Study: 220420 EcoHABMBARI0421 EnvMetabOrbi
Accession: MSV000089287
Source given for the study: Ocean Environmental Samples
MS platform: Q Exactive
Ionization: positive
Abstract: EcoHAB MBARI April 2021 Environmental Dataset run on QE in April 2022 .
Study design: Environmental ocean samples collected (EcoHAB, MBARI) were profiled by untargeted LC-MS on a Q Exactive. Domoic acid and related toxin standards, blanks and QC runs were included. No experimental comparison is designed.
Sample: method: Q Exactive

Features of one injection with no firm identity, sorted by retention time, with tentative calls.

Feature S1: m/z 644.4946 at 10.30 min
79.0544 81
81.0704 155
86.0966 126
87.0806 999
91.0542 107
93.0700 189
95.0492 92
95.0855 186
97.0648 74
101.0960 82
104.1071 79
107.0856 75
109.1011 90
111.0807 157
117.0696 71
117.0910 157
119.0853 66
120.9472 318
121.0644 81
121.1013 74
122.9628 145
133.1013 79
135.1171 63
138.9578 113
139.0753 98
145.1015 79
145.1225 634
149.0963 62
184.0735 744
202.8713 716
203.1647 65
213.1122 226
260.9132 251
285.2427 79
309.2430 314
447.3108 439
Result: By mass alone: 149.0963 C10H13O+, 145.1225 C8H17O2+, 145.1015 C11H13+, 135.1171 C10H15+, 133.1013 C10H13+, 121.1013 C9H13+, 121.0644 C8H9O+, 119.0853 C9H11+, 117.0910 C6H13O2+, 117.0696 C9H9+, 111.0807 C7H11O+, 109.1011 C8H13+, 107.0856 C8H11+, 104.1071 C5H14NO+, 101.0960 C6H13O+, 97.0648 C6H9O+, 95.0855 C7H11+, 95.0492 C6H7O+, 93.0700 C7H9+, 91.0542 C7H7+, 87.0806 C5H11O+, 86.0966 C5H12N+, 81.0704 C6H9+, 79.0544 C6H7+.

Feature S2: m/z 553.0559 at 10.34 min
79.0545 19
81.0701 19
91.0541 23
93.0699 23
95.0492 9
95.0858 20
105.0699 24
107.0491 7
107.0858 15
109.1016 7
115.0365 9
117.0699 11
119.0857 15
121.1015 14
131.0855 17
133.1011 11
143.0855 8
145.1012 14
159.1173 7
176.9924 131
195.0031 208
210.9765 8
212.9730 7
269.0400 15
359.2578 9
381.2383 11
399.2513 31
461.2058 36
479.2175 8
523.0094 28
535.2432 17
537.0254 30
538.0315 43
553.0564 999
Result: By mass alone: 145.1012 C11H13+, 133.1011 C10H13+, 131.0855 C10H11+, 121.1015 C9H13+, 119.0857 C9H11+, 117.0699 C9H9+, 107.0858 C8H11+, 105.0699 C8H9+, 95.0858 C7H11+, 93.0699 C7H9+, 91.0541 C7H7+, 81.0701 C6H9+, 79.0545 C6H7+.

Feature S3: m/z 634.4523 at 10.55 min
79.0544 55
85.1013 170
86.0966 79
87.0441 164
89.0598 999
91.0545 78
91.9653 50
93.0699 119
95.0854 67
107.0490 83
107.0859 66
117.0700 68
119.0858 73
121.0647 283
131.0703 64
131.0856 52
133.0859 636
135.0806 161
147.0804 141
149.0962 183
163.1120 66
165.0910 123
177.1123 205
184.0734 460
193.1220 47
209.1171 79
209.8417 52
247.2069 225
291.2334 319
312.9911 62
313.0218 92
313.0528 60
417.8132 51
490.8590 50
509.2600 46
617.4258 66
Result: By mass alone: 163.1120 C11H15O+, 149.0962 C10H13O+, 135.0806 C9H11O+, 133.0859 C6H13O3+, 131.0856 C10H11+, 131.0703 C6H11O3+, 121.0647 C8H9O+, 119.0858 C9H11+, 117.0700 C9H9+, 107.0859 C8H11+, 107.0490 C7H7O+, 95.0854 C7H11+, 93.0699 C7H9+, 91.0545 C7H7+, 89.0598 C4H9O2+, 87.0441 C4H7O2+, 86.0966 C5H12N+, 85.1013 C6H13+, 79.0544 C6H7+. Possible markers: 133.0859 (polyethylene glycol unit), 89.0598 (polyethylene glycol unit).

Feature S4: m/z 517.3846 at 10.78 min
83.0856 49 C6H11+
97.1014 61 C7H13+
102.0551 63 C4H8NO2+
111.1167 39
120.0654 34
130.0500 999 C5H8NO3+
176.0554 101 C6H10NO5+
232.0814 37
250.0930 55 C9H16NO7+
325.2742 54 C20H37O3+
454.3164 37
472.3274 417 C25H46NO7+ (C2H7N lost)
Result: Best ion formula, uncertain: C27H53N2O7+. Likely class: Carboxylic acids and derivatives. (p = 0.58)

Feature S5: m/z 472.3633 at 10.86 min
77.0232 30
91.8902 61
93.0697 39
107.0857 54 C8H11+
109.1006 40 C8H13+
119.0857 41 C9H11+
125.0962 63 C8H13O+
127.1119 999 C8H15O+
130.0498 177
135.0804 140 C9H11O+
139.0755 48 C8H11O2+
153.0911 410 C9H13O2+
181.0860 631 C10H13O3+
199.0967 472 C10H15O4+
315.1828 52
433.2976 41
454.2447 45
Result: C26H50NO6+; most likely C26H46O6 as [M+NH4]+. No structure assigned. (p = 0.73)

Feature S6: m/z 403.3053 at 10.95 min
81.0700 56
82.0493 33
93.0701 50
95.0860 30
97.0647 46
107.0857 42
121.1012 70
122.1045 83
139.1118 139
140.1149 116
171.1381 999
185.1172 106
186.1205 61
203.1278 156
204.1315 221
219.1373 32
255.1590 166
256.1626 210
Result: Tentative formulas, best first: C22H43O6+ (57% of fragment height). By mass alone: 171.1381 C10H19O2+, 139.1118 C9H15O+, 121.1012 C9H13+, 93.0701 C7H9+, 81.0700 C6H9+.

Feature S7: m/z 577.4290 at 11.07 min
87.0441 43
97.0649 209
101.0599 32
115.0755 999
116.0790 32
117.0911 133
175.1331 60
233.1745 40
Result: Tentative formulas, best first: C35H61O4S+ (85% of fragment height). By mass alone: 117.0911 C6H13O2+, 115.0755 C6H11O2+, 97.0649 C6H9O+.

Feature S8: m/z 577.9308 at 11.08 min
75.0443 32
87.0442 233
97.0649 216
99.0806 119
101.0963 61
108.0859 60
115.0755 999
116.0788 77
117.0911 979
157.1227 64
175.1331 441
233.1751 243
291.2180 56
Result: By mass alone: 157.1227 C9H17O2+, 117.0911 C6H13O2+, 115.0755 C6H11O2+, 101.0963 C6H13O+, 99.0806 C6H11O+, 97.0649 C6H9O+, 87.0442 C4H7O2+.

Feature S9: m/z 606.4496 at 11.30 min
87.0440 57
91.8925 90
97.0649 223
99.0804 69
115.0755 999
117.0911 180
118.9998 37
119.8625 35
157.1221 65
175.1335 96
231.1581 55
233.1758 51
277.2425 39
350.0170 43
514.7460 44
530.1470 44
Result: By mass alone: 157.1221 C9H17O2+, 117.0911 C6H13O2+, 115.0755 C6H11O2+, 99.0804 C6H11O+, 97.0649 C6H9O+, 87.0440 C4H7O2+.

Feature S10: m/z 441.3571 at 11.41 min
93.0700 80 C7H9+
117.0702 34
119.0856 41 C9H11+
135.0806 271 C9H11O+
139.0753 124 C8H11O2+
153.0911 335 C9H13O2+
163.0758 57 C10H11O2+
181.0860 999 C10H13O3+
199.0965 649 C10H15O4+
203.1273 84 C10H19O4+
311.2219 30
313.0508 31
Result: C26H49O5+; most likely C26H48O5 as [M+H]+. No structure assigned. (p = 0.88)

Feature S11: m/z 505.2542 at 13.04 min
83.9502 41
90.9767 111
92.0495 38
97.1009 50 C7H13+
115.9678 55
176.9919 53 C3H7NaO5P+
195.0030 999 C3H9NaO6P+
287.8670 50
311.2583 241 C19H35O3+
312.8847 44
312.9370 90
312.9790 103
313.0109 73
346.7819 47
417.2145 48
505.2523 272 precursor
Result: C22H43NaO9P+; most likely C22H43O9P as [M+Na]+. No structure assigned. Likely class: Glycerophospholipids. A better scan would help confirm this. (p = 0.92)
